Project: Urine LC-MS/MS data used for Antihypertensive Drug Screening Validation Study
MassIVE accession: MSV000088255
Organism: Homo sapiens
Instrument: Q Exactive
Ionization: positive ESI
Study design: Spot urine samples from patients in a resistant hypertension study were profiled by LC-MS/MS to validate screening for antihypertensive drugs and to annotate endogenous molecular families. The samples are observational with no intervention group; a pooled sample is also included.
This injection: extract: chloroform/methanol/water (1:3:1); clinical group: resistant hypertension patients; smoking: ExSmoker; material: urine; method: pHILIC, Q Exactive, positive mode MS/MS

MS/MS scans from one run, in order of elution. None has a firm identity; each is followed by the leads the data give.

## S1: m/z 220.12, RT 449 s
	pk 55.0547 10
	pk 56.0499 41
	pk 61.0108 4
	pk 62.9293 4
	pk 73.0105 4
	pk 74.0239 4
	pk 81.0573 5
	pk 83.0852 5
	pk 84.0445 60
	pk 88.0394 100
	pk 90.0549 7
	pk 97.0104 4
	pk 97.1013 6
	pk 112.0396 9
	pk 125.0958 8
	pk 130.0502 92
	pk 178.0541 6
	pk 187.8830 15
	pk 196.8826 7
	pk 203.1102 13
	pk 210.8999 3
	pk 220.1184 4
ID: By mass alone: 130.0502 C5H8NO3+, 125.0958 C8H13O+, 97.1013 C7H13+, 88.0394 C3H6NO2+, 84.0445 C4H6NO+, 56.0499 C3H6N+, 55.0547 C4H7+. Commonly read as 84.0445 (glutamate or glutamine fragment), though other structures fit. No confident formula. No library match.

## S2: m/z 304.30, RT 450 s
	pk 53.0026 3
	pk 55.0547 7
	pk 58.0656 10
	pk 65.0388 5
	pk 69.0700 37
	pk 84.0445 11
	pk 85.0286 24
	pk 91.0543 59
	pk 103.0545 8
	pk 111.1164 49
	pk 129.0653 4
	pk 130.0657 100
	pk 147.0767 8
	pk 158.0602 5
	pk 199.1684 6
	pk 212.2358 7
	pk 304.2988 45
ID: By mass alone: 111.1164 C8H15+, 103.0545 C8H7+, 91.0543 C7H7+, 85.0286 C4H5O2+, 84.0445 C4H6NO+, 69.0700 C5H9+, 58.0656 C3H8N+, 55.0547 C4H7+. Commonly read as 91.0543 (benzyl or tropylium), though other structures fit. No confident formula. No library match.

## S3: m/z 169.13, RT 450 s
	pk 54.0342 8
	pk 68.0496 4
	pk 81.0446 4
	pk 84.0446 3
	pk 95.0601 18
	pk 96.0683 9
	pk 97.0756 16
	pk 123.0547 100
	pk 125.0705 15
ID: By mass alone: 97.0756 C5H9N2+, 95.0601 C5H7N2+. No confident formula. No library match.
